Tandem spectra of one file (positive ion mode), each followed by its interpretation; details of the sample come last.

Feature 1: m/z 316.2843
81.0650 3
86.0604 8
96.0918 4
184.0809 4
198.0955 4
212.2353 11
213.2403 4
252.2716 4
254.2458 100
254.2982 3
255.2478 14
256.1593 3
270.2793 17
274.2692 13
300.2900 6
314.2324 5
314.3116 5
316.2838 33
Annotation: C18H38NO3+; most likely C18H37NO3 as [M+H]+. No structure assigned. A better scan would help confirm this. Estimated probability 0.71. Eluted at 6.0 min.
Peak assignments: 86.0604 = C4H8NO+; 254.2458 = C16H32NO+ loss of C2H6O2; 270.2793 = C17H36NO+ loss of CH2O2; 316.2838 = C18H38NO3+ precursor
Chance of each structure for C18H37NO3 [M+H]+: 12% N-[2-(2-hydroxyethoxy)ethyl]tetradecanamide, CCCCCCCCCCCCCC(=O)NCCOCCO; 88% other

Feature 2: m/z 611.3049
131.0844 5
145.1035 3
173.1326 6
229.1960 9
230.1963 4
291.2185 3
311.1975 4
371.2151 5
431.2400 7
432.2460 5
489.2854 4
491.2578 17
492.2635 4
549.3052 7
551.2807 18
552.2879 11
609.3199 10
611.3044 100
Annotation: Best ion formula, uncertain: C29H48NaO12+. A better scan would help confirm this. Estimated probability 0.81. Eluted at 6.0 min.
Peak assignments: 131.0844 = C10H11+; 173.1326 = C13H17+; 311.1975 = C19H28NaO2+; 431.2400 = C23H36NaO6+ loss of C6H12O6; 432.2460 = C23H37NaO6+•; 489.2854 = C28H41O7+ loss of CH7NaO5; 491.2578 = C25H40NaO8+ loss of C4H8O4; 551.2807 = C27H44NaO10+ loss of C2H4O2; 552.2879 = C27H45NaO10+•; 611.3044 = C29H48NaO12+ precursor

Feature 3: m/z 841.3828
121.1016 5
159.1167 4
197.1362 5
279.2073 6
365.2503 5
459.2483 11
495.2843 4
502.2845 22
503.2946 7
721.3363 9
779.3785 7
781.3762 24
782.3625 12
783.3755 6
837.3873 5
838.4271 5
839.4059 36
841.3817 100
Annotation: Best ion formula, uncertain: C39H62NaO18+. This ion alone may not settle the call. Eluted at 6.0 min.

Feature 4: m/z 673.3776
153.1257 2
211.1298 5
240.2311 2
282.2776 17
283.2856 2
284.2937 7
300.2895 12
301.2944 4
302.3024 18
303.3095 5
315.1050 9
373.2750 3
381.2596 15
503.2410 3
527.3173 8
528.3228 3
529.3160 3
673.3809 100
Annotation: Precursor loses C6H10O4 to 527.3173. Eluted at 5.9 min.

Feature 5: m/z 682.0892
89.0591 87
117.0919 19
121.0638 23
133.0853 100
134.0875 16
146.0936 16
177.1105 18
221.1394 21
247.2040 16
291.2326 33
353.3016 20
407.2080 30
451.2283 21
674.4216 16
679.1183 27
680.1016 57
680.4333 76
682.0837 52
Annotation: Fragments with one fitting formula: 89.0591 C4H9O2+. Commonly read as 89.0591 (polyethylene glycol unit), though other structures fit. Eluted at 6.1 min.

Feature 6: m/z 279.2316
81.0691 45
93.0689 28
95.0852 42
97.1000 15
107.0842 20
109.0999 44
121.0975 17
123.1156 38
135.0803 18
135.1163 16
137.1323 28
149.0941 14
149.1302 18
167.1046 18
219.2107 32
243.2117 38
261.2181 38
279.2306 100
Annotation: Composition C18H31O2+; not identified further. A better scan would help confirm this. Estimated probability 0.98. Eluted at 5.9 min.
Peak assignments: 81.0691 = C6H9+ loss of C12H22O2; 93.0689 = C7H9+ loss of C11H22O2; 95.0852 = C7H11+ loss of C11H20O2; 97.1000 = C7H13+ loss of C11H18O2; 107.0842 = C8H11+ loss of C10H20O2; 109.0999 = C8H13+ loss of C10H18O2; 123.1156 = C9H15+ loss of C9H16O2; 135.0803 = C9H11O+ loss of C9H20O; 135.1163 = C10H15+ loss of C8H16O2; 137.1323 = C10H17+ loss of C8H14O2; 219.2107 = C16H27+ loss of C2H4O2; 279.2306 = C18H31O2+ precursor

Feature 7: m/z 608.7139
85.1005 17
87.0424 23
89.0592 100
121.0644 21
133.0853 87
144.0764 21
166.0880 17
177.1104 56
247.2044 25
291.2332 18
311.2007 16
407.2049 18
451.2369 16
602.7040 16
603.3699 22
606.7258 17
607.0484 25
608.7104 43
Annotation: Fragments with one fitting formula: 144.0764 C5H10N3O2+, 121.0644 C8H9O+, 89.0592 C4H9O2+, 85.1005 C6H13+. Commonly read as 89.0592 (polyethylene glycol unit), though other structures fit. Eluted at 6.1 min.

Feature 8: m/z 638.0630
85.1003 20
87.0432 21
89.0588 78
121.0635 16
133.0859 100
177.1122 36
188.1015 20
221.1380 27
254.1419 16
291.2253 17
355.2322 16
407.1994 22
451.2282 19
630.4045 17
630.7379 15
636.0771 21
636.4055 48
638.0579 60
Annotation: Fragments with one fitting formula: 133.0859 C6H13O3+, 89.0588 C4H9O2+, 87.0432 C4H7O2+, 85.1003 C6H13+. Commonly read as 133.0859 (polyethylene glycol unit), 89.0588 (polyethylene glycol unit), though other structures fit. Eluted at 6.1 min.

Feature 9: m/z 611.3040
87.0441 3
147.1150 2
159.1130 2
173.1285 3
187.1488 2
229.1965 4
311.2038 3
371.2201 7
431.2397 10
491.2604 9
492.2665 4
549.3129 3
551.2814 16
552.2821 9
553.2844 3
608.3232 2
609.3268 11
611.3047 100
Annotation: Best ion formula, uncertain: C29H48NaO12+. A better scan would help confirm this. Eluted at 6.0 min.

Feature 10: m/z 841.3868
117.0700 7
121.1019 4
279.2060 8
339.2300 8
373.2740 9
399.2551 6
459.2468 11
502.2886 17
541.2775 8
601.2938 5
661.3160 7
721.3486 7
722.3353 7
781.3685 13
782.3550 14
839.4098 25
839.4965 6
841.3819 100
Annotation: Fragments with one fitting formula: 117.0700 C9H9+. Eluted at 6.0 min.

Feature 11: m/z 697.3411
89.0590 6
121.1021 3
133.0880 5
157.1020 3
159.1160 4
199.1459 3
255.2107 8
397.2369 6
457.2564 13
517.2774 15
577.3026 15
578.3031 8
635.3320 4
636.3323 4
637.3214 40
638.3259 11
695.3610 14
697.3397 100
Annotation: Best ion formula, uncertain: C33H54NaO14+. A better scan would help confirm this. Estimated probability 0.76. Eluted at 6.1 min.
Peak assignments: 89.0590 = C4H9O2+; 159.1160 = C12H15+; 255.2107 = C19H27+; 457.2564 = C25H38NaO6+; 517.2774 = C27H42NaO8+ loss of C6H12O6; 578.3031 = C29H47NaO10+•; 637.3214 = C33H49O12+ loss of H5NaO2; 697.3397 = C33H54NaO14+ precursor

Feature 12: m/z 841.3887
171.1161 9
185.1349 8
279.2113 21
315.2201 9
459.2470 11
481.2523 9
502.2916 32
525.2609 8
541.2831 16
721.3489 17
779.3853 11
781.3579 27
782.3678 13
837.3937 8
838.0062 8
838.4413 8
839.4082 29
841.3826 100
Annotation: Fragments with one fitting formula: 171.1161 C13H15+. Eluted at 6.0 min.

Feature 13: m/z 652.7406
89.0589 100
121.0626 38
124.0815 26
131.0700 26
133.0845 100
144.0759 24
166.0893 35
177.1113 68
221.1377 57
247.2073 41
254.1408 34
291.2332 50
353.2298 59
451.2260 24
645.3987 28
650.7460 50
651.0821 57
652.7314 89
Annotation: Fragments with one fitting formula: 144.0759 C5H10N3O2+, 131.0700 C6H11O3+, 89.0589 C4H9O2+. Commonly read as 89.0589 (polyethylene glycol unit), though other structures fit. Eluted at 6.1 min.

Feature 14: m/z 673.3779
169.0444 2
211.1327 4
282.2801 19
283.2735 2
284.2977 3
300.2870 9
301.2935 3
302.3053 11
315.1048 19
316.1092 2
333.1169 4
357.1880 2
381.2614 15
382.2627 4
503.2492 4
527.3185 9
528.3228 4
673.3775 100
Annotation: Composition C32H58NaO13+; not identified further. Likely class: Fatty Acyls. A better scan would help confirm this. Estimated probability 0.97. Eluted at 5.9 min.
Peak assignments: 211.1327 = C12H19O3+; 315.1048 = C12H20NaO8+; 333.1169 = C14H21O9+; 503.2492 = C24H39O11+ loss of C8H19NaO2; 527.3185 = C26H48NaO9+ loss of C6H10O4; 673.3775 = C32H58NaO13+ precursor

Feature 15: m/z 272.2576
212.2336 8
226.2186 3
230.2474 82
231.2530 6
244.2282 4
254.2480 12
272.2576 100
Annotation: Composition C16H34NO2+; not identified further. A better scan would help confirm this. Estimated probability 0.97. Eluted at 6.0 min.
Peak assignments: 230.2474 = C14H32NO+ loss of C2H2O; 254.2480 = C16H32NO+ loss of H2O; 272.2576 = C16H34NO2+ precursor

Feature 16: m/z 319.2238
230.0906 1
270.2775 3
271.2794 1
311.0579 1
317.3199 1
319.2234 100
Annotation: Best ion formula, uncertain: C18H32NaO3+. A better scan would help confirm this. Eluted at 5.9 min.

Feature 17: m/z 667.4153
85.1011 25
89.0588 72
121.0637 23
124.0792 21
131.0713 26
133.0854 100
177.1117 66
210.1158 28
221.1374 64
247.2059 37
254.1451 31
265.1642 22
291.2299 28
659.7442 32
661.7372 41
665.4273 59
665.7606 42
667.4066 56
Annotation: Fragments with one fitting formula: 133.0854 C6H13O3+, 89.0588 C4H9O2+, 85.1011 C6H13+. Commonly read as 133.0854 (polyethylene glycol unit), 89.0588 (polyethylene glycol unit), though other structures fit. Eluted at 6.1 min.

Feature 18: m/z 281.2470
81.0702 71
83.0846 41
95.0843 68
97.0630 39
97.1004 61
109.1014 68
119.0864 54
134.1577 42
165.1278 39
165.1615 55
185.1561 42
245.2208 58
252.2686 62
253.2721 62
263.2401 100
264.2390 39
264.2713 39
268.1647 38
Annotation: Composition C18H33O2+; not identified further. Some main peaks are unassigned, so the spectrum may be mixed. Eluted at 6.1 min.

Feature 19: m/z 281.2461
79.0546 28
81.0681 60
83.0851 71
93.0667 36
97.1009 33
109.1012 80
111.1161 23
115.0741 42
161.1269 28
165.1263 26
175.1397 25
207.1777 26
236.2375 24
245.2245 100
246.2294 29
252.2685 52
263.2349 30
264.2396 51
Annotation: Composition C18H33O2+; not identified further. Some main peaks are unassigned, so the spectrum may be mixed. Eluted at 6.1 min.

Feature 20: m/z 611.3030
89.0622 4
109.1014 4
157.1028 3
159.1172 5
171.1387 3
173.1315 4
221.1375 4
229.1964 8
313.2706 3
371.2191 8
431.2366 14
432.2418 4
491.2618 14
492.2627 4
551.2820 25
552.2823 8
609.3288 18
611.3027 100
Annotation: Best ion formula, uncertain: C29H48NaO12+. A better scan would help confirm this. Eluted at 6.0 min.

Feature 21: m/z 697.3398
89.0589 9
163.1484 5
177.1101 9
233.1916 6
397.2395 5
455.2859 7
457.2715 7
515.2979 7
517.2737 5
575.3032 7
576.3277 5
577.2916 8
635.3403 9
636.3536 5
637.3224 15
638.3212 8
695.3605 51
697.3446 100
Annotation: Fragments with one fitting formula: 163.1484 C12H19+, 89.0589 C4H9O2+. Commonly read as 89.0589 (polyethylene glycol unit), though other structures fit. Eluted at 6.0 min.

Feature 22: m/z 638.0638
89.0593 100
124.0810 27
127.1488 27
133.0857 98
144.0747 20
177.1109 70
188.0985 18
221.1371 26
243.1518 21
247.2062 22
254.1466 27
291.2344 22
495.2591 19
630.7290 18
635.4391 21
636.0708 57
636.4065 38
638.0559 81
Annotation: Fragments with one fitting formula: 133.0857 C6H13O3+, 89.0593 C4H9O2+. Commonly read as 133.0857 (polyethylene glycol unit), 89.0593 (polyethylene glycol unit), though other structures fit. Eluted at 6.1 min.

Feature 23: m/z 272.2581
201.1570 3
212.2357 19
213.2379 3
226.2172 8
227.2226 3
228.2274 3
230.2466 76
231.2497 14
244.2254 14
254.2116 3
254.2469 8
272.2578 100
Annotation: Best ion formula, uncertain: C16H34NO2+. A better scan would help confirm this. Estimated probability 0.89. Eluted at 6.0 min.
Peak assignments: 212.2357 = C14H30N+ loss of C2H4O2; 230.2466 = C14H32NO+ loss of C2H2O; 244.2254 = C14H30NO2+ loss of C2H4; 254.2469 = C16H32NO+ loss of H2O; 272.2578 = C16H34NO2+ precursor

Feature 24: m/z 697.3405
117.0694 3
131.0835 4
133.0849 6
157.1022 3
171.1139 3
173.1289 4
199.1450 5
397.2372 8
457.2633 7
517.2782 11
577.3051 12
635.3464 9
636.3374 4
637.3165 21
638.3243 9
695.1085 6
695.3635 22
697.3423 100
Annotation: Best ion formula, uncertain: C33H54NaO14+. A better scan would help confirm this. Estimated probability 0.76. Eluted at 6.1 min.
Peak assignments: 117.0694 = C9H9+; 133.0849 = C6H13O3+; 457.2633 = C20H41O11+; 517.2782 = C27H42NaO8+ loss of C6H12O6; 637.3165 = C31H50NaO12+ loss of C2H4O2; 638.3243 = C31H51NaO12+•; 697.3423 = C33H54NaO14+ precursor

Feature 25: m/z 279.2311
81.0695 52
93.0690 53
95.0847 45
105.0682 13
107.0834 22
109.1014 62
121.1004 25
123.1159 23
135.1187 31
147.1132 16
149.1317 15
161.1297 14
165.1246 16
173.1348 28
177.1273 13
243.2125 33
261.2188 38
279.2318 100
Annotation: Composition C18H31O2+; not identified further. A better scan would help confirm this. Estimated probability 0.98. Eluted at 5.9 min.
Peak assignments: 81.0695 = C6H9+ loss of C12H22O2; 93.0690 = C7H9+ loss of C11H22O2; 95.0847 = C7H11+ loss of C11H20O2; 109.1014 = C8H13+ loss of C10H18O2; 121.1004 = C9H13+ loss of C9H18O2; 123.1159 = C9H15+ loss of C9H16O2; 149.1317 = C11H17+ loss of C7H14O2; 177.1273 = C12H17O+ loss of C6H14O; 279.2318 = C18H31O2+ precursor

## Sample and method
Organism: Homo sapiens
Instrument: maXis impact HD
Method: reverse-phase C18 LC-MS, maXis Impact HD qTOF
Extract: 90% ethanol-water
Material: stool (fecal swab)
Study: American Gut Phase 1 - Metabolomics
